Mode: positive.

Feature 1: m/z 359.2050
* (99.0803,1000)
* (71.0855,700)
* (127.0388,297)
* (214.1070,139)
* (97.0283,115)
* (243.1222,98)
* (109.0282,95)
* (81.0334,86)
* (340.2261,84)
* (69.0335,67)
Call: Tentative composition C18H31O7+. This spectrum alone may not be enough to confirm it. Estimated probability 0.60. Observed at 8.4 min.
Peak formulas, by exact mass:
- m/z 243.1222 C12H19O5+ loss of C6H12O2
- m/z 127.0388 C6H7O3+
- m/z 109.0282 C6H5O2+
- m/z 99.0803 C6H11O+
- m/z 97.0283 C5H5O2+
- m/z 81.0334 C5H5O+
- m/z 71.0855 C5H11+
- m/z 69.0335 C4H5O+

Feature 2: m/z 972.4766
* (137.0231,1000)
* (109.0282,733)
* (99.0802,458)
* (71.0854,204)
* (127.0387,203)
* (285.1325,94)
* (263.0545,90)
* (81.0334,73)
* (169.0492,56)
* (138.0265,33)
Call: Small ions: 127.0387 C6H7O3+, 109.0282 C6H5O2+, 99.0802 C6H11O+, 81.0334 C5H5O+, 71.0854 C5H11+. Observed at 8.5 min.

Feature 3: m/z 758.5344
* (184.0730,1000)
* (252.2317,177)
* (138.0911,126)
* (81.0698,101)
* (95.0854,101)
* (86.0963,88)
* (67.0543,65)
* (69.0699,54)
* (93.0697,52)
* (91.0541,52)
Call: Tentative composition C41H77NO9P+. Another ion of the same compound would help confirm this. Estimated probability 0.67. Observed at 8.5 min.
Peak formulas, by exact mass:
- m/z 252.2317 C16H30NO+
- m/z 184.0730 C5H15NO4P+
- m/z 138.0911 C8H12NO+
- m/z 95.0854 C7H11+
- m/z 93.0697 C7H9+
- m/z 91.0541 C7H7+
- m/z 86.0963 C5H12N+
- m/z 81.0698 C6H9+
- m/z 69.0699 C5H9+
- m/z 67.0543 C5H7+

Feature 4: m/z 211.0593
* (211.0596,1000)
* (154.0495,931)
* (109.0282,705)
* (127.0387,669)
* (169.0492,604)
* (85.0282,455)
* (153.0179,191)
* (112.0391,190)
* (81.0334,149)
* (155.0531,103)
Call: Ion C10H11O5+, likely [M+H]+ of C10H10O5; structure open. This scan alone may not settle the call. Estimated probability 0.80. Observed at 8.5 min.
Peak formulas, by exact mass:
- m/z 211.0596 precursor
- m/z 169.0492 C8H9O4+ loss of C2H2O
- m/z 153.0179 C7H5O4+ loss of C3H6O
- m/z 127.0387 C6H7O3+ loss of C4H4O2
- m/z 109.0282 C6H5O2+ loss of C4H6O3
- m/z 85.0282 C4H5O2+ loss of C6H6O3
- m/z 81.0334 C5H5O+ loss of C5H6O4

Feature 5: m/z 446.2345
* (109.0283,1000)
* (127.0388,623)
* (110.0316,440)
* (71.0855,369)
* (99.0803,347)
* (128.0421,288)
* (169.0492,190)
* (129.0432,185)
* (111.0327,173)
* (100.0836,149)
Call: Small ions: 169.0492 C8H9O4+, 127.0388 C6H7O3+, 109.0283 C6H5O2+, 99.0803 C6H11O+, 71.0855 C5H11+. Observed at 8.6 min.

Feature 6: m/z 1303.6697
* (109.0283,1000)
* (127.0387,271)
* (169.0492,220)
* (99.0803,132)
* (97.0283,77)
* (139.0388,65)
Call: Small ions: 169.0492 C8H9O4+, 139.0388 C7H7O3+, 127.0387 C6H7O3+, 109.0283 C6H5O2+, 99.0803 C6H11O+, 97.0283 C5H5O2+. Observed at 8.6 min.

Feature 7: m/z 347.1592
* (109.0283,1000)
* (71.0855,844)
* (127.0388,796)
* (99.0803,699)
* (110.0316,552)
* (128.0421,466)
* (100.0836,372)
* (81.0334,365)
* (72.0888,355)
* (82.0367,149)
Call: Tentative composition C18H23N2O5+. Estimated probability 0.56. Observed at 8.6 min.
Peak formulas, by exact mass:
- m/z 127.0388 C6H7O3+
- m/z 109.0283 C6H5O2+
- m/z 99.0803 C6H11O+
- m/z 81.0334 C5H5O+
- m/z 71.0855 C5H11+

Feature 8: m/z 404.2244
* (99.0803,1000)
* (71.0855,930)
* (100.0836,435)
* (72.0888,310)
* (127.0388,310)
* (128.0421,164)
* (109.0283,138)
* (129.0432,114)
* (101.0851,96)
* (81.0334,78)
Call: Small ions: 127.0388 C6H7O3+, 109.0283 C6H5O2+, 99.0803 C6H11O+, 81.0334 C5H5O+, 71.0855 C5H11+. Observed at 8.6 min.

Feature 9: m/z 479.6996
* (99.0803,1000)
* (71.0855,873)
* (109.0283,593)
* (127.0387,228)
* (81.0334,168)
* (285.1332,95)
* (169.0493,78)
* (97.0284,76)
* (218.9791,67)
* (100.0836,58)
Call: Small ions: 169.0493 C8H9O4+, 127.0387 C6H7O3+, 109.0283 C6H5O2+, 99.0803 C6H11O+, 97.0284 C5H5O2+, 81.0334 C5H5O+, 71.0855 C5H11+. Observed at 8.7 min.

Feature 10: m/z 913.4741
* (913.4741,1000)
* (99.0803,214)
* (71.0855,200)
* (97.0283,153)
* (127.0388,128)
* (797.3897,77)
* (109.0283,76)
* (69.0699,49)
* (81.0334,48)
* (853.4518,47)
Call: Neutral losses: C2H4O2 to 853.4518. Small ions: 127.0388 C6H7O3+, 109.0283 C6H5O2+, 99.0803 C6H11O+, 97.0283 C5H5O2+, 81.0334 C5H5O+, 71.0855 C5H11+, 69.0699 C5H9+. Observed at 8.7 min.

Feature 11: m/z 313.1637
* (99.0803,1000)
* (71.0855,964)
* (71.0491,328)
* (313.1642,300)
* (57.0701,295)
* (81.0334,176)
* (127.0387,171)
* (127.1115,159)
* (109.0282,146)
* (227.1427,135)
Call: Formula candidates: C16H25O6+ (score 0.78, explains 93%). Under C16H25O6+: fragment formulas: 127.1115 C8H15O+, 127.0387 C6H7O3+, 109.0282 C6H5O2+, 99.0803 C6H11O+, 81.0334 C5H5O+, 71.0855 C5H11+, 71.0491 C4H7O+, 57.0701 C4H9+. Observed at 8.7 min.

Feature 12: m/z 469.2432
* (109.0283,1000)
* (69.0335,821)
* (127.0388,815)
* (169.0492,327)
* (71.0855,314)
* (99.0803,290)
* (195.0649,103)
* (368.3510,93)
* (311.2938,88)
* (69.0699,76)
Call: Formula candidates: C24H37O9+ (score 0.29, explains 81%); C25H33N4O5+ (score 0.14, explains 90%). Small ions: 169.0492 C8H9O4+, 127.0388 C6H7O3+, 109.0283 C6H5O2+, 99.0803 C6H11O+, 71.0855 C5H11+, 69.0699 C5H9+, 69.0335 C4H5O+. Observed at 8.8 min.

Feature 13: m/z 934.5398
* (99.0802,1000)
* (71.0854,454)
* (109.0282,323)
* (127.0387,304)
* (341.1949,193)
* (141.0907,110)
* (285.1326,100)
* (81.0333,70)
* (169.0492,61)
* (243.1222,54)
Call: Ion C46H80NO18+, likely [M+NH4]+ of C46H76O18; structure open. Estimated probability 0.89. Observed at 8.8 min.
Peak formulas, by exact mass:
- m/z 341.1949 C18H29O6+
- m/z 285.1326 C14H21O6+
- m/z 243.1222 C12H19O5+
- m/z 169.0492 C8H9O4+
- m/z 141.0907 C8H13O2+
- m/z 127.0387 C6H7O3+
- m/z 109.0282 C6H5O2+
- m/z 99.0802 C6H11O+
- m/z 81.0333 C5H5O+
- m/z 71.0854 C5H11+

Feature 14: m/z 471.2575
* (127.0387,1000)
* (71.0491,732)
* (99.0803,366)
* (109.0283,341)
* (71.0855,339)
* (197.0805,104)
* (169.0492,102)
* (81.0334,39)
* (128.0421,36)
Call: Tentative composition C24H39O9+. Estimated probability 0.84. Observed at 8.9 min.
Peak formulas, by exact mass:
- m/z 197.0805 C10H13O4+
- m/z 169.0492 C8H9O4+
- m/z 127.0387 C6H7O3+
- m/z 109.0283 C6H5O2+
- m/z 99.0803 C6H11O+
- m/z 71.0855 C5H11+
- m/z 71.0491 C4H7O+

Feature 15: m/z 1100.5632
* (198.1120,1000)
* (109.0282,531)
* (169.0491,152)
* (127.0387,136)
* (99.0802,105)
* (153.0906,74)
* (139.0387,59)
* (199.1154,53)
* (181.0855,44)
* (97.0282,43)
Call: Small ions: 139.0387 C7H7O3+, 127.0387 C6H7O3+, 109.0282 C6H5O2+, 99.0802 C6H11O+. Observed at 8.9 min.

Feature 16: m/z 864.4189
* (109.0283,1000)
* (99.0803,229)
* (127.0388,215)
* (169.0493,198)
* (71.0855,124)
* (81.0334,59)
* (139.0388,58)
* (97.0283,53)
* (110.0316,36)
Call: Tentatively CCC(C)CC(=O)OC1C(COC(C)=O)OC(OC2(COC(C)=O)OC(COC(C)=O)C(OC(C)=O)C2OC(C)=O)C(OC(=O)CC(C)CC)C1OC(=O)CC(C)CC or a related isomer (C40H62O19, [M+NH4]+). Estimated probability 0.51. Observed at 8.9 min.
Peak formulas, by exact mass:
- m/z 169.0493 C8H9O4+
- m/z 139.0388 C7H7O3+
- m/z 127.0388 C6H7O3+
- m/z 109.0283 C6H5O2+
- m/z 99.0803 C6H11O+
- m/z 97.0283 C5H5O2+
- m/z 81.0334 C5H5O+
- m/z 71.0855 C5H11+

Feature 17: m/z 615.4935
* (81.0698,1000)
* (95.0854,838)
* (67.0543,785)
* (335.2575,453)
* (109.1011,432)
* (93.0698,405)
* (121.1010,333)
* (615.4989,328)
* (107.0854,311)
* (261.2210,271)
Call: Small ions: 121.1010 C9H13+, 109.1011 C8H13+, 107.0854 C8H11+, 95.0854 C7H11+, 93.0698 C7H9+, 81.0698 C6H9+, 67.0543 C5H7+. Observed at 8.9 min.

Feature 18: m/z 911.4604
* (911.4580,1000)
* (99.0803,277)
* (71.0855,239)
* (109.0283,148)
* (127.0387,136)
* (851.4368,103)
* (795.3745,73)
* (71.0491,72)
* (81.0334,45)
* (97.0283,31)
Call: Ion C44H72NaO18+, likely [M+Na]+ of C44H72O18; structure open. Estimated probability 0.81. Observed at 8.9 min.
Peak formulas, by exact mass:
- m/z 911.4580 precursor
- m/z 851.4368 C42H68NaO16+ loss of C2H4O2
- m/z 795.3745 C38H60NaO16+ loss of C6H12O2
- m/z 127.0387 C6H7O3+
- m/z 109.0283 C6H5O2+
- m/z 99.0803 C6H11O+
- m/z 97.0283 C5H5O2+
- m/z 81.0334 C5H5O+
- m/z 71.0855 C5H11+
- m/z 71.0491 C4H7O+

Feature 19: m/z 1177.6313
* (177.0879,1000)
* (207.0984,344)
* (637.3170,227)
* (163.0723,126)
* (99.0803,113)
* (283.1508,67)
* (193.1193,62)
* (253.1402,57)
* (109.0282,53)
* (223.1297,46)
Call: Small ions: 109.0282 C6H5O2+, 99.0803 C6H11O+. Observed at 8.9 min.

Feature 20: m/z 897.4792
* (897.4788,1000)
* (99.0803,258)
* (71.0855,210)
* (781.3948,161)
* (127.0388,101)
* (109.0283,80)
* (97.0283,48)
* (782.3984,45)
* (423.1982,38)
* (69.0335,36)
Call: Ion C44H74NaO17+, likely [M+Na]+ of C44H74O17; structure open. Estimated probability 0.79. Observed at 9.0 min.
Peak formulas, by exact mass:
- m/z 897.4788 precursor
- m/z 781.3948 C38H62NaO15+ loss of C6H12O2
- m/z 423.1982 C20H32NaO8+
- m/z 127.0388 C6H7O3+
- m/z 109.0283 C6H5O2+
- m/z 99.0803 C6H11O+
- m/z 97.0283 C5H5O2+
- m/z 71.0855 C5H11+
- m/z 69.0335 C4H5O+

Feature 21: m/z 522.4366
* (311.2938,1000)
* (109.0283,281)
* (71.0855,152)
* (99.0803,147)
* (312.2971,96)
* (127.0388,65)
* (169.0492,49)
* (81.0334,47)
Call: Composition C28H60NO7+; not identified further. Much of the strong signal is not assigned to this ion. Observed at 9.0 min.

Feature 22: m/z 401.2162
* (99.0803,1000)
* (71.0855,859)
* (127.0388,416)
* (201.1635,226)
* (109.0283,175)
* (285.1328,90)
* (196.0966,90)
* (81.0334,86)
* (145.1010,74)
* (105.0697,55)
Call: Ion C20H33O8+, likely [M+H]+ of C20H32O8; structure open. Estimated probability 0.74. Observed at 9.1 min.
Peak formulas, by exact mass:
- m/z 285.1328 C14H21O6+ loss of C6H12O2
- m/z 201.1635 C15H21+
- m/z 145.1010 C11H13+
- m/z 127.0388 C6H7O3+
- m/z 109.0283 C6H5O2+
- m/z 105.0697 C8H9+
- m/z 99.0803 C6H11O+
- m/z 81.0334 C5H5O+
- m/z 71.0855 C5H11+

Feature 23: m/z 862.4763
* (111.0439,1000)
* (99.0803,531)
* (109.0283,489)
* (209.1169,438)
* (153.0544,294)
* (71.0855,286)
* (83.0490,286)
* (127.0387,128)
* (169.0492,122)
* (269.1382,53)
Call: Small ions: 169.0492 C8H9O4+, 153.0544 C8H9O3+, 127.0387 C6H7O3+, 111.0439 C6H7O2+, 109.0283 C6H5O2+, 99.0803 C6H11O+, 83.0490 C5H7O+, 71.0855 C5H11+. Observed at 9.1 min.

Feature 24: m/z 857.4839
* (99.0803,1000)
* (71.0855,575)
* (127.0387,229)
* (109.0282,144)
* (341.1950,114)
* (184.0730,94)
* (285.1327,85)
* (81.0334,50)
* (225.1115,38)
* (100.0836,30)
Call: Small ions: 127.0387 C6H7O3+, 109.0282 C6H5O2+, 99.0803 C6H11O+, 71.0855 C5H11+. Observed at 9.1 min.

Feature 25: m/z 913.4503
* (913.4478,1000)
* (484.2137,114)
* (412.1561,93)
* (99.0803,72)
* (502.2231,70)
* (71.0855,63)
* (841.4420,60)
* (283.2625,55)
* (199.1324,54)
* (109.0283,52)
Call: Small ions: 109.0283 C6H5O2+, 99.0803 C6H11O+, 71.0855 C5H11+. Observed at 9.1 min.

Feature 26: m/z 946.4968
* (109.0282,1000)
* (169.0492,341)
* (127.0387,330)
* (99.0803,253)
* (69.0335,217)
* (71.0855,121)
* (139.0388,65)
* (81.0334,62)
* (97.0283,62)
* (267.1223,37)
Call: Small ions: 169.0492 C8H9O4+, 139.0388 C7H7O3+, 127.0387 C6H7O3+, 109.0282 C6H5O2+, 99.0803 C6H11O+, 97.0283 C5H5O2+, 81.0334 C5H5O+, 71.0855 C5H11+, 69.0335 C4H5O+. Observed at 9.1 min.

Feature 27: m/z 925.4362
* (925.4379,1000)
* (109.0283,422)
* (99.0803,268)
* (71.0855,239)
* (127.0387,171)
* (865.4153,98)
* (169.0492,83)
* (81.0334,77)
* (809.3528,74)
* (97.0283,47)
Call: Ion C44H70NaO19+, likely [M+Na]+ of C44H70O19; structure open. Estimated probability 0.88. Observed at 9.1 min.
Peak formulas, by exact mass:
- m/z 925.4379 precursor
- m/z 865.4153 C42H66NaO17+ loss of C2H4O2
- m/z 809.3528 C38H58NaO17+ loss of C6H12O2
- m/z 169.0492 C8H9O4+
- m/z 127.0387 C6H7O3+
- m/z 109.0283 C6H5O2+
- m/z 99.0803 C6H11O+
- m/z 97.0283 C5H5O2+
- m/z 81.0334 C5H5O+
- m/z 71.0855 C5H11+

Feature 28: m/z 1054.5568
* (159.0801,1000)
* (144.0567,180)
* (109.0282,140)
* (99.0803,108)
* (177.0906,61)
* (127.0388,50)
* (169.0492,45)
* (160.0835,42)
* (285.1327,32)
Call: Small ions: 127.0388 C6H7O3+, 109.0282 C6H5O2+, 99.0803 C6H11O+. Observed at 9.2 min.

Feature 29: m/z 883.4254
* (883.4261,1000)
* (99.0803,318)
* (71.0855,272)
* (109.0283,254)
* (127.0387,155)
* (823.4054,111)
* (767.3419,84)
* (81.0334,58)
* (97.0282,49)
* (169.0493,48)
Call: Ion C42H68NaO18+, likely [M+Na]+ of C42H68O18; structure open. Estimated probability 0.79. Observed at 9.2 min.
Peak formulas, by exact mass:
- m/z 883.4261 precursor
- m/z 823.4054 C40H64NaO16+ loss of C2H4O2
- m/z 169.0493 C8H9O4+
- m/z 127.0387 C6H7O3+
- m/z 109.0283 C6H5O2+
- m/z 99.0803 C6H11O+
- m/z 97.0282 C5H5O2+
- m/z 81.0334 C5H5O+
- m/z 71.0855 C5H11+

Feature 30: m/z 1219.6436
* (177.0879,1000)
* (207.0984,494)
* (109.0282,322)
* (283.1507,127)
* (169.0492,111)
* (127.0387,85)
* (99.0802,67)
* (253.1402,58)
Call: Small ions: 127.0387 C6H7O3+, 109.0282 C6H5O2+, 99.0802 C6H11O+. Observed at 9.2 min.

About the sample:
Organism or sample type: Alternaria
Mass spectrometer: Q Exactive
Study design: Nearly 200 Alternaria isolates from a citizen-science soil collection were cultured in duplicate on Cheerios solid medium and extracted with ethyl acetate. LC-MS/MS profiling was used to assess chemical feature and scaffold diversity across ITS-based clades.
Time: 3 weeks
Material: fungal culture extract
Method: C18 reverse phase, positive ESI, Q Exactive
Extract: ethyl acetate
Data set: Chemical and Genetic Fungal Diversity
MassIVE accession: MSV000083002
